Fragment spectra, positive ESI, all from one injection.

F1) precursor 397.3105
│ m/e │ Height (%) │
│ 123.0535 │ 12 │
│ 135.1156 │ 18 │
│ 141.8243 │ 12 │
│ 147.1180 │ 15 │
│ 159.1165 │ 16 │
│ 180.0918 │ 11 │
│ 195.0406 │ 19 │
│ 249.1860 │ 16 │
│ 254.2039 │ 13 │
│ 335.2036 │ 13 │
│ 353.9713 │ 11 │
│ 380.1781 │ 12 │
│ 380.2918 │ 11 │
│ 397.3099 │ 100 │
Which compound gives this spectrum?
The ion is C27H41O2+. A better scan would help confirm this. tR 6.8 min.

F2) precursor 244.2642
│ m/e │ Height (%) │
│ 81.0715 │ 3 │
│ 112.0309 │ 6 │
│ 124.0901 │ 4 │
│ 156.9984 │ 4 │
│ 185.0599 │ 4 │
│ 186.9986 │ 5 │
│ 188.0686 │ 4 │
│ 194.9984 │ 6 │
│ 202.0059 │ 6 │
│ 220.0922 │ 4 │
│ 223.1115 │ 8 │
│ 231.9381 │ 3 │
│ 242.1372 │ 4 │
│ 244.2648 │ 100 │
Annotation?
Ion formula probably C15H34NO+. A better scan would help confirm this. tR 6.9 min.

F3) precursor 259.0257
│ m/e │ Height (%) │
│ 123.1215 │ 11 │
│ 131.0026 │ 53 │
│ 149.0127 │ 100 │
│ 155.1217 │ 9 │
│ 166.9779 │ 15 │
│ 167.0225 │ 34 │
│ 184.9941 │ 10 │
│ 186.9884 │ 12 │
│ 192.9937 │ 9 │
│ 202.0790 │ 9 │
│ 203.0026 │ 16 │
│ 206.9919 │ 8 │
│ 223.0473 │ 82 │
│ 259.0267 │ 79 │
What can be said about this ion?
Likely metal adduct ion. (p = 0.63). tR 6.9 min.

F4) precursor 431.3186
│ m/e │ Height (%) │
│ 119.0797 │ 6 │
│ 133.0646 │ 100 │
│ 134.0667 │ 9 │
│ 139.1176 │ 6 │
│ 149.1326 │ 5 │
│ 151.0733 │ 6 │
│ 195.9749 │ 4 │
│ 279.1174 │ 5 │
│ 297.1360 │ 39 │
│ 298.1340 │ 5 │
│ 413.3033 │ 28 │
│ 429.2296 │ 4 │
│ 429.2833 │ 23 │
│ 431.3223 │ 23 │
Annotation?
Ion formula probably C27H43O4+. A better scan would help confirm this. (p = 0.88). tR 6.9 min.
Peak assignments: m/z 413.3033 C27H41O3+ | m/z 149.1326 C11H17+ | m/z 133.0646 C9H9O+

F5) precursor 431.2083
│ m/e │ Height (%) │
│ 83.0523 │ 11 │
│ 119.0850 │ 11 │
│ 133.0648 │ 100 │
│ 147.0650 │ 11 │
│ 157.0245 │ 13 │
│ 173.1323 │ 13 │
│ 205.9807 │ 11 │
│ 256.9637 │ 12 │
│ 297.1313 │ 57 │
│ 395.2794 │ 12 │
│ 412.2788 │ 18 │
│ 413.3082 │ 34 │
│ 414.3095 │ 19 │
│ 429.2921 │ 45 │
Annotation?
Ion formula probably C24H31O7+. A better scan would help confirm this. tR 6.9 min.

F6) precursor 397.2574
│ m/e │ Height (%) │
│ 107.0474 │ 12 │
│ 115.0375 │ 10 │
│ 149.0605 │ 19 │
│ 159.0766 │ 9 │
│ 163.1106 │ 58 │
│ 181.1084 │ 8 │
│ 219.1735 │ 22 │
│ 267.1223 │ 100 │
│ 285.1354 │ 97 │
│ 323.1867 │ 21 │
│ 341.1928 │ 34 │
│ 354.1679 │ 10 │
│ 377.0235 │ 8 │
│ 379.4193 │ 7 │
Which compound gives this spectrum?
Ion formula probably C22H37O6+. A better scan would help confirm this. (p = 0.72). tR 7.0 min.
Chance of each structure for C22H36O6 [M+H]+: 24% CC(C)(C)c1cc(CCC(=O)OCC(CO)(CO)CO)cc(C(C)(C)C)c1O | 76% not listed
Peak assignments: m/z 323.1867 C18H27O5+ | m/z 285.1354 C14H21O6+ | m/z 267.1223 C14H19O5+ | m/z 219.1735 C15H23O+ | m/z 181.1084 C7H17O5+ | m/z 149.0605 C9H9O2+

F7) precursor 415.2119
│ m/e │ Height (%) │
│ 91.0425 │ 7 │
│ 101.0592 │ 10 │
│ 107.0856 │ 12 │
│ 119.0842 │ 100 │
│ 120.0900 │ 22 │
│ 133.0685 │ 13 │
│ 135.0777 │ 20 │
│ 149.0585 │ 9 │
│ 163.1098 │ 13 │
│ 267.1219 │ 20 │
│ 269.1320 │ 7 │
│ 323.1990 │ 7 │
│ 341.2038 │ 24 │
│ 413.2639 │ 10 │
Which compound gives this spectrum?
Ion formula probably C24H31O6+. A better scan would help confirm this. tR 7.0 min.

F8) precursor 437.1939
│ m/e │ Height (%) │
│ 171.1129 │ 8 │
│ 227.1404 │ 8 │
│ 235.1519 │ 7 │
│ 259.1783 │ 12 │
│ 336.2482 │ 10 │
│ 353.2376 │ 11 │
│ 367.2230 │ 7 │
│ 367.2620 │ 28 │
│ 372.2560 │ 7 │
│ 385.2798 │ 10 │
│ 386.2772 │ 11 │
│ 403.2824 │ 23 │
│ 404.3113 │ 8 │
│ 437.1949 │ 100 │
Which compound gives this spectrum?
Ion formula probably C24H30NaO6+. This ion alone may not settle the call. Some main peaks are unassigned, so the spectrum may be mixed. tR 7.0 min.

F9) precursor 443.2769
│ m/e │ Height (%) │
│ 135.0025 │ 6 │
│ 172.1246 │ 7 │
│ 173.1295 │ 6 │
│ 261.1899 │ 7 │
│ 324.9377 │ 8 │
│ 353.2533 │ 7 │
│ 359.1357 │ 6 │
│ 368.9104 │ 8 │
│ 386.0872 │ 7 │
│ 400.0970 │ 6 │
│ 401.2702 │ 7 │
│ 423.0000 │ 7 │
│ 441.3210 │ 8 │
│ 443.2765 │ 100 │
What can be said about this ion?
The ion is C25H40NaO5+. This ion alone may not settle the call. tR 7.0 min.

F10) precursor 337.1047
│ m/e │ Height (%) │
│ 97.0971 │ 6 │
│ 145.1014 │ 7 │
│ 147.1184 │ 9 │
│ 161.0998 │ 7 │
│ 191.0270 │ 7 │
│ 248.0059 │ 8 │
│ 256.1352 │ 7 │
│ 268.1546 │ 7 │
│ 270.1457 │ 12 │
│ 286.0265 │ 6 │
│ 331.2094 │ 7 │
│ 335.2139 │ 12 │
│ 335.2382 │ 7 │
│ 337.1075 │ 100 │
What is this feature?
Small ions: 147.1184 C11H15+, 145.1014 C11H13+. No formula scored well. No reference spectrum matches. tR 7.1 min.

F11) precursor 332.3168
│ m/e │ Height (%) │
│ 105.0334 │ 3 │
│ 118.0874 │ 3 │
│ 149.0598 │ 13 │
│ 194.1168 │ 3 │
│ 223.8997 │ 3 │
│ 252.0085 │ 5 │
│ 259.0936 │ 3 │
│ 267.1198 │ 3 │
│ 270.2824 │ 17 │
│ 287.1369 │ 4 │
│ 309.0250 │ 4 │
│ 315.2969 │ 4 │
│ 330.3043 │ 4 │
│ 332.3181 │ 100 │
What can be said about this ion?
Ion formula probably C19H42NO3+. tR 7.1 min.

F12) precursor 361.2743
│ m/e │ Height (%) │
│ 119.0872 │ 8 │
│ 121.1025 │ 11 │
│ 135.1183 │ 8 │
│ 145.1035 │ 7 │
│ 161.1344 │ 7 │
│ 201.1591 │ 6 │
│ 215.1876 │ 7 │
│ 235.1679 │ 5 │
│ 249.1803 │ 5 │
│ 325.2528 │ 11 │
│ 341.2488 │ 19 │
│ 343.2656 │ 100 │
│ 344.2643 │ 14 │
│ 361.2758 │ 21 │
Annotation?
Likely formula C23H36O3 ([M+H]+, ion C23H37O3+). (p = 0.82). tR 7.1 min.
Chance of each structure for C23H36O3 [M+H]+: 31% CC(CC(=O)O)C1CCC2C3CC=C4CC(O)CCC4(C)C3CCC12C | 5% CC(CO)C1CCC2C3CCC4C=C(C(=O)O)CCC4(C)C3CCC12C | 64% not listed
Peak assignments: m/z 361.2758 C23H37O3+ (precursor) | m/z 343.2656 C23H35O2+ | m/z 325.2528 C23H33O+ | m/z 235.1679 C15H23O2+ | m/z 135.1183 C10H15+ | m/z 121.1025 C9H13+

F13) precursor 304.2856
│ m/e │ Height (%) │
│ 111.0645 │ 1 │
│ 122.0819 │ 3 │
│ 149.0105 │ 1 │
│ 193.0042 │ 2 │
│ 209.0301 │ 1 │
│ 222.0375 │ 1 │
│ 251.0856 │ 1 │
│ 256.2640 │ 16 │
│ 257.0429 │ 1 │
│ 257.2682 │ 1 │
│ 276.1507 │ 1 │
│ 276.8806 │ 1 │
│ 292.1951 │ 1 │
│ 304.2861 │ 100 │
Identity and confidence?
Ion formula probably C17H38NO3+. (p = 0.83). tR 7.1 min.
Peak assignments: m/z 304.2861 C17H38NO3+ (precursor) | m/z 256.2640 C16H34NO+ | m/z 122.0819 C4H12NO3+

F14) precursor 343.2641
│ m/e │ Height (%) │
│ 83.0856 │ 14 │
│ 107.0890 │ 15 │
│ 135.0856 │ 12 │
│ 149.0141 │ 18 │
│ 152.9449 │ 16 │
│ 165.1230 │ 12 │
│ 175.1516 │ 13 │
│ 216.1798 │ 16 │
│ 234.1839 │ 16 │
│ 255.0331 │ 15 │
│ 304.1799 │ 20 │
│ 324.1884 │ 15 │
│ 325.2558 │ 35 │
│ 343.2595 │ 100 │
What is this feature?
Small ions: 83.0856 C6H11+. No formula scored well. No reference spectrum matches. tR 7.1 min.

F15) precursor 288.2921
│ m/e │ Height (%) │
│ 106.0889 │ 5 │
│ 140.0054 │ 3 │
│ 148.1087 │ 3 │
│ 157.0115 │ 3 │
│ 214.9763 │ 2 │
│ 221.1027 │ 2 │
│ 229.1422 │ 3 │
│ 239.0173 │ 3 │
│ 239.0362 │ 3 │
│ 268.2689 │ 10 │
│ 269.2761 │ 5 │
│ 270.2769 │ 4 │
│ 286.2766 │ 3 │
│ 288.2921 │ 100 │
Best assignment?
Ion formula probably C17H38NO2+. A better scan would help confirm this. tR 7.1 min.

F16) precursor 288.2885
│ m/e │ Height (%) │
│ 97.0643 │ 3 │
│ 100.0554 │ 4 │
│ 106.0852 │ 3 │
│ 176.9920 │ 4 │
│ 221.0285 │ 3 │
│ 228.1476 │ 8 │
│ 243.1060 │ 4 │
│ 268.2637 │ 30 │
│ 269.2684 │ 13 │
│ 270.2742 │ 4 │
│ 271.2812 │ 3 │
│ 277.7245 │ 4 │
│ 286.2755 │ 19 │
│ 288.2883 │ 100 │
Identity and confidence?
Ion formula probably C17H38NO2+. A better scan would help confirm this. tR 7.1 min.

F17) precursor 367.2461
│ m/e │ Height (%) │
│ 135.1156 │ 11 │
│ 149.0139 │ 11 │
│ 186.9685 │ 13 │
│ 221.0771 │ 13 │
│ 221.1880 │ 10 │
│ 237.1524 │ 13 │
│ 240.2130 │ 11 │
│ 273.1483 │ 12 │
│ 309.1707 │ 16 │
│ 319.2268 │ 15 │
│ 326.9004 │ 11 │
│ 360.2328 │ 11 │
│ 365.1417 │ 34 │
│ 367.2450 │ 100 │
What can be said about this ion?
Mass differences fit C6H10O4 to 221.1880. No formula scored well. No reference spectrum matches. tR 7.2 min.

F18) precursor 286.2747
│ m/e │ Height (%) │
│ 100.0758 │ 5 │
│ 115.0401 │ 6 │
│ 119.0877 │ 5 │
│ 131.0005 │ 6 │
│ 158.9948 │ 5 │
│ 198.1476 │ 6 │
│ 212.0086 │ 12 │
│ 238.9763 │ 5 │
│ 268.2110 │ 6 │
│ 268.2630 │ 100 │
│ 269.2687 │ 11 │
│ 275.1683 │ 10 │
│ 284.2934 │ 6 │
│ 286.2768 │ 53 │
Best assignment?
Likely formula C17H35NO2 ([M+H]+, ion C17H36NO2+). (p = 0.82). tR 7.2 min.
Peak assignments: m/z 286.2768 C17H36NO2+ (precursor) | m/z 268.2630 C17H34NO+ | m/z 100.0758 C5H10NO+

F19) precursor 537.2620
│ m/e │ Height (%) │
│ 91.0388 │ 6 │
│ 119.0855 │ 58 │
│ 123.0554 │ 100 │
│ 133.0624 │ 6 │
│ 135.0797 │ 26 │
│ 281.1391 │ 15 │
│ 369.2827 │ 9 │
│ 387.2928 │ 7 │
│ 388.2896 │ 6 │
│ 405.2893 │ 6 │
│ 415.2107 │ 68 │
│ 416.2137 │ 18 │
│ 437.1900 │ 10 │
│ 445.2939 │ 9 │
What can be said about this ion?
Small ions: 119.0855 C9H11+, 91.0388 C3H7O3+. No formula scored well. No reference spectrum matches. tR 7.3 min.

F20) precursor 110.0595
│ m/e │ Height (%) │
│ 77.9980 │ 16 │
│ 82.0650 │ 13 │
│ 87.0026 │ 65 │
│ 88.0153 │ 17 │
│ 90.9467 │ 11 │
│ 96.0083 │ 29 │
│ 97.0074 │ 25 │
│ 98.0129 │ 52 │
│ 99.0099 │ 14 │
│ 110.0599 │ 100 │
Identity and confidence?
Ion formula probably C6H8NO+. Some main peaks are unassigned, so the spectrum may be mixed. tR 7.3 min.

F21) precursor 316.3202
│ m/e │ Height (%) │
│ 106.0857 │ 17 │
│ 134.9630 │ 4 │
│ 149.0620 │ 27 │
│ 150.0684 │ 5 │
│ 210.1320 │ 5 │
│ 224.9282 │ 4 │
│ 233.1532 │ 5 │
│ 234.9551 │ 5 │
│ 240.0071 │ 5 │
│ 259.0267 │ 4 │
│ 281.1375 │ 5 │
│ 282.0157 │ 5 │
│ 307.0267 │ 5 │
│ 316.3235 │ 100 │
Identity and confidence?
Ion formula probably C19H42NO2+. A better scan would help confirm this. tR 7.4 min.

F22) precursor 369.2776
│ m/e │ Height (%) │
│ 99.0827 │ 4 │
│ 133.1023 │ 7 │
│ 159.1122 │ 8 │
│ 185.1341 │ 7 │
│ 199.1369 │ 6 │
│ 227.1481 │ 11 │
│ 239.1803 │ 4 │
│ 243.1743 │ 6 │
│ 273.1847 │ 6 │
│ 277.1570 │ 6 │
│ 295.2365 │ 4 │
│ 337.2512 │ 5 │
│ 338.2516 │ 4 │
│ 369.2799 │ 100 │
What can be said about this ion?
Ion formula probably C25H37O2+. A better scan would help confirm this. tR 7.5 min.

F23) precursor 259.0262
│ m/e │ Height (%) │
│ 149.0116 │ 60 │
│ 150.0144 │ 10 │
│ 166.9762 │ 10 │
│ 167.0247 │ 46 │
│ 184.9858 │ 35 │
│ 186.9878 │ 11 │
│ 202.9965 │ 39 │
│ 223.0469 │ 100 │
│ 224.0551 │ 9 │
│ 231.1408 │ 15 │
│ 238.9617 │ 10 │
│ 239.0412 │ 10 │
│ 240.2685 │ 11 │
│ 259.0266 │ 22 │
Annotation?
Likely metal adduct ion. (p = 0.63). tR 7.5 min.

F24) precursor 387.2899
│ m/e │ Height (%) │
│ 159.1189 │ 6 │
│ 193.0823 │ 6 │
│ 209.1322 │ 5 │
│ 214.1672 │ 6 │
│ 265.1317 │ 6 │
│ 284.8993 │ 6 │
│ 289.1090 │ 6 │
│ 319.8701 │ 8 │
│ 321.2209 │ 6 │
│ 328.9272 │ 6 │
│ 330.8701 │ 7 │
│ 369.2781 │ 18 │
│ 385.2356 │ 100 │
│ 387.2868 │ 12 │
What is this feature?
Ion formula probably C25H39O3+. Some main peaks are unassigned, so the spectrum may be mixed. tR 7.5 min.

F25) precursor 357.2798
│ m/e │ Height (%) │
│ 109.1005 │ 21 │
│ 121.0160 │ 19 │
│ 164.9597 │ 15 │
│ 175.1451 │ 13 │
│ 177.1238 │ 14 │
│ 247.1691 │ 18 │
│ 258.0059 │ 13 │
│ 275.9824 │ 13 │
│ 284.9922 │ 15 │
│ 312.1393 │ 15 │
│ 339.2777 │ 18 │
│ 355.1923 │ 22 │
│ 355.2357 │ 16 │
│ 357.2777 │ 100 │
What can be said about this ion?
The ion is C24H37O2+. A better scan would help confirm this. Some main peaks are unassigned, so the spectrum may be mixed. tR 7.5 min.

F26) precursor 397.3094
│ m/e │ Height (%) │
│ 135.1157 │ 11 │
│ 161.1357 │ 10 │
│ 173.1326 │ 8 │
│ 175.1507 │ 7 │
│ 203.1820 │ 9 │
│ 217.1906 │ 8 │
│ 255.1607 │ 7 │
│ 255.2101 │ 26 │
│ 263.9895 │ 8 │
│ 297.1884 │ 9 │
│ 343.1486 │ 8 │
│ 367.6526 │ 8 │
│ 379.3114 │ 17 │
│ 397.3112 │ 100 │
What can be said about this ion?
Ion formula probably C27H41O2+. tR 7.7 min.

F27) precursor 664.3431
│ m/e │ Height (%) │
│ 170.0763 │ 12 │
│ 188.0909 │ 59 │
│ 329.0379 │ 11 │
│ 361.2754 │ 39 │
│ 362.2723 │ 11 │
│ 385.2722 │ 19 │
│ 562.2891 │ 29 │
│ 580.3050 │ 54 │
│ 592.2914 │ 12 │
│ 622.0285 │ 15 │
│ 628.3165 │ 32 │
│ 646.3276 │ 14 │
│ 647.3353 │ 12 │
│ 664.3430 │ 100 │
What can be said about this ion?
Ion formula probably C31H55NO12P+. A better scan would help confirm this. tR 7.8 min.

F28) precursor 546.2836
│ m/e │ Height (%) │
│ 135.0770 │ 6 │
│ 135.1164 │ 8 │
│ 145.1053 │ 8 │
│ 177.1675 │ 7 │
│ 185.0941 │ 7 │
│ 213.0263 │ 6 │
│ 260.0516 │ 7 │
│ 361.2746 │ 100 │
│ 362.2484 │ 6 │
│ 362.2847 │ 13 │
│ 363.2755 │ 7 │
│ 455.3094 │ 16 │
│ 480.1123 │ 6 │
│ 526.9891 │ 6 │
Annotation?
Probably LPS 20:4, C26H44NO9P, as [M+H]+. (p = 0.75). tR 7.8 min.
Peak assignments: m/z 363.2755 C19H39O6+ | m/z 362.2847 C19H41NO3P+ | m/z 361.2746 C23H37O3+ | m/z 185.0941 C6H18O4P+ | m/z 135.1164 C10H15+

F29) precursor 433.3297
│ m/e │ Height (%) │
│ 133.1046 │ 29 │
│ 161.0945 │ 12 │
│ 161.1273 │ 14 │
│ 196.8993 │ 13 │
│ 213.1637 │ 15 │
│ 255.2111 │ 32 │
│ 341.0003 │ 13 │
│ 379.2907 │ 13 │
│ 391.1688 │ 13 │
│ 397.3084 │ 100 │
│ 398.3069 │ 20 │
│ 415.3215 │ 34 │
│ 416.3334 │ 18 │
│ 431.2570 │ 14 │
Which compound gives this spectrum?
Ion formula probably C27H45O4+. Some main peaks are unassigned, so the spectrum may be mixed. tR 7.8 min.

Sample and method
Species: Mus musculus
Acquired on: maXis
Material: liver
Treatment: saline, Streptococcus
Dataset: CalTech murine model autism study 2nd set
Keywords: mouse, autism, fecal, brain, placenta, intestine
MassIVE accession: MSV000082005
